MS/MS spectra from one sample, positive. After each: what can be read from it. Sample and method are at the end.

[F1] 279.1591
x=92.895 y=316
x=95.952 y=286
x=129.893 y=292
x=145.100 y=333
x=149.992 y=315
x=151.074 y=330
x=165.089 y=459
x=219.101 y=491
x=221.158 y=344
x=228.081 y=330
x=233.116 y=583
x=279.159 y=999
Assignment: Ion formula C16H23O4+; adduct and structure open. RT = 0.3 min

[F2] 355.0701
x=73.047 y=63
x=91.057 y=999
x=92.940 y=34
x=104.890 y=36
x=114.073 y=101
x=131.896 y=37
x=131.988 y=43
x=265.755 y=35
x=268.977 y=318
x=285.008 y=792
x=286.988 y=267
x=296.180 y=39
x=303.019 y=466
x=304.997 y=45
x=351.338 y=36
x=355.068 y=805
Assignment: Reads as siloxane background ion. This scan alone may not settle the call. Confidence 0.93. RT = 0.5 min

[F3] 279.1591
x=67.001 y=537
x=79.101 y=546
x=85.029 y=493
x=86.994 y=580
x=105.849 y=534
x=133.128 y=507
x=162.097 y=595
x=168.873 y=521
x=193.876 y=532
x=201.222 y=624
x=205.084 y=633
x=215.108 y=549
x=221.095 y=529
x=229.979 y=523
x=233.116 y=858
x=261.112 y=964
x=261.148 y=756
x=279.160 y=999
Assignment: Best ion formula, uncertain: C16H23O4+. RT = 0.4 min

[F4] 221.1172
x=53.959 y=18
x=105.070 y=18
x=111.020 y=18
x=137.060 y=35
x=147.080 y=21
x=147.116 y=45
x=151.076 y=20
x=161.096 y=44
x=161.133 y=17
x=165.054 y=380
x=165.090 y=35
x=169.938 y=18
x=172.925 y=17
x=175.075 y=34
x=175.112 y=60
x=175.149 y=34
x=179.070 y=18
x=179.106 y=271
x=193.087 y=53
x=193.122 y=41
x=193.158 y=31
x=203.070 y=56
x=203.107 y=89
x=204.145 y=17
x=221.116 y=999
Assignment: Ion C13H17O3+, likely [M+H]+ of C13H16O3; structure open. Confidence 0.78. RT = 0.5 min.
Assigned peaks: 105.070 = C8H9+ (C5H8O3 lost); 137.060 = C8H9O2+ (C5H8O lost); 147.080 = C10H11O+ (C3H6O2 lost); 147.116 = C11H15+ (C2H2O3 lost); 151.076 = C9H11O2+ (C4H6O lost); 161.096 = C11H13O+ (C2H4O2 lost); 165.054 = C9H9O3+ (C4H8 lost); 165.090 = C10H13O2+ (C3H4O lost); 175.075 = C11H11O2+ (C2H6O lost); 179.070 = C10H11O3+ (C3H6 lost); 179.106 = C11H15O2+ (C2H2O lost); 193.122 = C12H17O2+ (CO lost); 203.107 = C13H15O2+ (H2O lost); 221.116 = C13H17O3+ (precursor)

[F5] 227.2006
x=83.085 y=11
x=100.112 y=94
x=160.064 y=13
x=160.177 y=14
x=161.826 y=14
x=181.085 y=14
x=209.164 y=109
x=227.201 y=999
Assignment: Best ion formula, uncertain: C14H27O2+. The call may need more than this one scan. RT = 0.4 min

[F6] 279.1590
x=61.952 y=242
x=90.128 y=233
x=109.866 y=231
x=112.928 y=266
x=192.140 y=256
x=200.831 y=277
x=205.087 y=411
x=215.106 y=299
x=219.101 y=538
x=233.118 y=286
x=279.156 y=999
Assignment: Best ion formula, uncertain: C16H23O4+. RT = 0.1 min

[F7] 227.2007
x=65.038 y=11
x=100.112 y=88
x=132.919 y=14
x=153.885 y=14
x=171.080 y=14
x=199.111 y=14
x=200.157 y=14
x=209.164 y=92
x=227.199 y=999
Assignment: No confident match or formula. RT = 0.3 min

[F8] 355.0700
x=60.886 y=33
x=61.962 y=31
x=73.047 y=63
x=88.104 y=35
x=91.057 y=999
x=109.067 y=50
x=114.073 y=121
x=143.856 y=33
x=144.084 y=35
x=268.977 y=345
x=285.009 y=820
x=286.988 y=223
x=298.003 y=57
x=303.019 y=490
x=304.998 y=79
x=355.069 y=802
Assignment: Reads as siloxane background ion. This scan alone may not settle the call. Confidence 0.93. RT = 0.3 min

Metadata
Source given for the study: environmental samples
Acquired on: LTQ Orbitrap Elite
Latitude and longitude as deposited: 32.63 N, 117.14 W
Setting: surf zone
Extract: PPL solid-phase extraction
Material: seawater or river water
Method: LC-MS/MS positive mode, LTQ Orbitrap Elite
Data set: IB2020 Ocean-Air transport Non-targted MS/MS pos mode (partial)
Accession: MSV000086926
